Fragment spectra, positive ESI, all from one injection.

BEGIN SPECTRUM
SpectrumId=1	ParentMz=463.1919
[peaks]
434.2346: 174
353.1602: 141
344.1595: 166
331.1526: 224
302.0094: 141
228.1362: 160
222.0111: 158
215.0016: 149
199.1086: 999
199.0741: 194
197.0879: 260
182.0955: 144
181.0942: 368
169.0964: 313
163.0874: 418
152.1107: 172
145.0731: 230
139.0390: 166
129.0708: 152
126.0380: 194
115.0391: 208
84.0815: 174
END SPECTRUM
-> Small ions: 139.0390 C7H7O3+, 115.0391 C5H7O3+. No confident formula. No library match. tR 73 s.

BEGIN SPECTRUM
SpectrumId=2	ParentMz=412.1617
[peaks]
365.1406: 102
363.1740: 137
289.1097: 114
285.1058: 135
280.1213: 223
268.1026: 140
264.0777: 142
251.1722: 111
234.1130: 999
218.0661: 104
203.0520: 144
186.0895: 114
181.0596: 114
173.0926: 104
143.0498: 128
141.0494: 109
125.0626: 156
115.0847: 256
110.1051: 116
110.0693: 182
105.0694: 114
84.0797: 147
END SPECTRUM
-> Small ions: 105.0694 C8H9+. No confident formula. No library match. tR 89 s.

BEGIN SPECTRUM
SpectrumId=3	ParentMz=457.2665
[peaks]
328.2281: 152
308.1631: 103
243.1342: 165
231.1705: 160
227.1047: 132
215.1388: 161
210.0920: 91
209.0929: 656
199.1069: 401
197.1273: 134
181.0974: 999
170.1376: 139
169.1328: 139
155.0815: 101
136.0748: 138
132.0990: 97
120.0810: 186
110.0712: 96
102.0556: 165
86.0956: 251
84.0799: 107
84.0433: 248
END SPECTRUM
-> Ion formula probably C21H37N4O7+. Estimated probability 0.55. tR 150 s.

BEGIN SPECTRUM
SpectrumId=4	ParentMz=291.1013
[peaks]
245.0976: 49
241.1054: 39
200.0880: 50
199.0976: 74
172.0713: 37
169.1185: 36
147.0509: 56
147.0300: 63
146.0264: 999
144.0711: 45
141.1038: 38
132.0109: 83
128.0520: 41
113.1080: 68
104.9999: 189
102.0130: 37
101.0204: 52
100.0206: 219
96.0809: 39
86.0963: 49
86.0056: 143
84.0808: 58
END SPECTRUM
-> Ion formula probably C11H19N2O5S+. Estimated probability 0.70. tR 155 s.

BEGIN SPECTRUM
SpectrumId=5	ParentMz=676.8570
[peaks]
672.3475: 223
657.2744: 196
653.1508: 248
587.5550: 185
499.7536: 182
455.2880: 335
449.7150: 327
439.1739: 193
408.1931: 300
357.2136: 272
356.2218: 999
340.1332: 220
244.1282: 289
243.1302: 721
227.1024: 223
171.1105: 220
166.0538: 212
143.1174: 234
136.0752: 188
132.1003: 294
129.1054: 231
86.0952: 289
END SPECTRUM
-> Small ions: 143.1174 C7H15N2O+, 136.0752 C8H10NO+. No confident formula. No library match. tR 157 s.

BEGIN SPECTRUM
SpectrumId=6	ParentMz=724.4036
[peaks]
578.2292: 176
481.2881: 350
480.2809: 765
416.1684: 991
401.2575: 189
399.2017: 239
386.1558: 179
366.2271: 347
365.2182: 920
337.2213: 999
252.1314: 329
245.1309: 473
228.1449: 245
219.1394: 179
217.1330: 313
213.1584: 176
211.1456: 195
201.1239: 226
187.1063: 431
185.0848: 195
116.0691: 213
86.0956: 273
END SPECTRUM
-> Ion formula probably C37H54N7O8+. Estimated probability 0.53. tR 169 s.

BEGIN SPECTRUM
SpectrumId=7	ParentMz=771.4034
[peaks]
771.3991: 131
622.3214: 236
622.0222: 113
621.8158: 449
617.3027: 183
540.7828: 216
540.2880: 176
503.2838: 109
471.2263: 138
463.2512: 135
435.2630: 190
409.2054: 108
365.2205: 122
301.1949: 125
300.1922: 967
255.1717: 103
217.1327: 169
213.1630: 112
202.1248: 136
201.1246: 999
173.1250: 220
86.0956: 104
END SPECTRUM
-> Small ions: 86.0956 C5H12N+. No confident formula. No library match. tR 178 s.

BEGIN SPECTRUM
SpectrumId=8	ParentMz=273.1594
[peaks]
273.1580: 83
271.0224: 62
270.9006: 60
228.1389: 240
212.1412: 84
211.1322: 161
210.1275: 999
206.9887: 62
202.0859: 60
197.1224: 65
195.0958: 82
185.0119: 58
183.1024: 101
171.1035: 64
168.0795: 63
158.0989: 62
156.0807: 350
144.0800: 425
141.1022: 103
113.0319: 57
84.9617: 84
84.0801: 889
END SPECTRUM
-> Ion C16H21N2O2+, likely [M+H]+ of C16H20N2O2; structure open. Estimated probability 0.87. tR 190 s.

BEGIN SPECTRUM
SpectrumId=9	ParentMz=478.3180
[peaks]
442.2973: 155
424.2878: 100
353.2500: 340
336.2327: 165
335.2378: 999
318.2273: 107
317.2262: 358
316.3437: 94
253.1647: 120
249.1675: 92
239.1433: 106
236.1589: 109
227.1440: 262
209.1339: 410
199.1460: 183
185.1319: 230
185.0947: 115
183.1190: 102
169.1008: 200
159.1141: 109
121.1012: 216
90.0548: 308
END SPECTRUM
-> Ion C27H44NO6+, likely [M+H]+ of C27H43NO6; structure open. tR 241 s.

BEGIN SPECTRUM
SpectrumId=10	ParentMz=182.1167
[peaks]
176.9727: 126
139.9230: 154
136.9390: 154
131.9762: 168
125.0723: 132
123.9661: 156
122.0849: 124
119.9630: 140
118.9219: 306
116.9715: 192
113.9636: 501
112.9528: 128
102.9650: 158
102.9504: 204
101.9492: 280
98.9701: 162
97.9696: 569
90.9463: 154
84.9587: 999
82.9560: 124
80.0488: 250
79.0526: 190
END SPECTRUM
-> Small ions: 80.0488 C5H6N+. No confident formula. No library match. tR 244 s.

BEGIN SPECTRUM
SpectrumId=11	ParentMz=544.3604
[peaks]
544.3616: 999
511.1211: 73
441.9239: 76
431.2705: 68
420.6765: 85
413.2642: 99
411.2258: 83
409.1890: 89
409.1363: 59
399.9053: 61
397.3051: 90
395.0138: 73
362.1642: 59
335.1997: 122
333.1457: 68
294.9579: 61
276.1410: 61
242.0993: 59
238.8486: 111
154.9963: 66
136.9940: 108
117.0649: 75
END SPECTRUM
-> Composition C30H51NNaO6+; not identified further. This ion alone may not settle the call. tR 314 s.

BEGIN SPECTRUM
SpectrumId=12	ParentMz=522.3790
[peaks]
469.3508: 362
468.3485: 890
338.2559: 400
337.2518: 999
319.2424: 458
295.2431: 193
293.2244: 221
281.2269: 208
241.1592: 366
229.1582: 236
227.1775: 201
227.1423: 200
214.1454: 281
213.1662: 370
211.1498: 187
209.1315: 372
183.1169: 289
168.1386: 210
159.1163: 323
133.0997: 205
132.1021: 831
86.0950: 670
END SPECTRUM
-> Composition C30H52NO6+; not identified further. This scan alone may not settle the call. tR 315 s.

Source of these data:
Organism or sample type: Clostridium cadaveris
Instrument: maXis
Medium: fecal culture medium with bile salts
Extract: methanol
Time: 72 h anaerobic incubation
Method: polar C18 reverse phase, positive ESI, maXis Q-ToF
Material: bacterial culture
Strain: Clostridium cadaveris CC88A
Study: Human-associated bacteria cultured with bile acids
